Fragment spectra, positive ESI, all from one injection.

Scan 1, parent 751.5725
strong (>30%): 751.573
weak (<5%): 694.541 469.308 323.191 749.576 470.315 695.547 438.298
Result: Tentative formulas, best first: C41H81N2NaO6P+ (88% of fragment height). Retention 642 s.

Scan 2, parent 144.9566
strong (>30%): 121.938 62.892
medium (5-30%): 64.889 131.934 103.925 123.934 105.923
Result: Reads as inorganic or metal-containing ion. Confidence 0.80. Retention 709 s.

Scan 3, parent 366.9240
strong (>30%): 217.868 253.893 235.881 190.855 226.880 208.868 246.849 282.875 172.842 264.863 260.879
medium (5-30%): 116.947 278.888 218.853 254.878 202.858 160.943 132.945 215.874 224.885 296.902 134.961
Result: Reads as inorganic or metal-containing ion. Confidence 0.80. Retention 751 s.

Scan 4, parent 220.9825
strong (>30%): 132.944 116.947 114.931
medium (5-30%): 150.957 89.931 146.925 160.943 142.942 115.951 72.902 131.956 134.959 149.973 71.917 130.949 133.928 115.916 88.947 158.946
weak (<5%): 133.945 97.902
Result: Reads as inorganic or metal-containing ion. Confidence 0.80. Retention 751 s.

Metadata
Sample origin: Sarcophyton glaucum
MS platform: maXis
Run details: method: C18 reverse phase, ESI positive, maXis; extract: dichloromethane-methanol (1:1); material: soft coral tissue, dried; latitude and longitude as deposited: 7.27 N, 134.53 E; genotype: clade F
Data set: Sarcophyton coral samples from Palau
Accession: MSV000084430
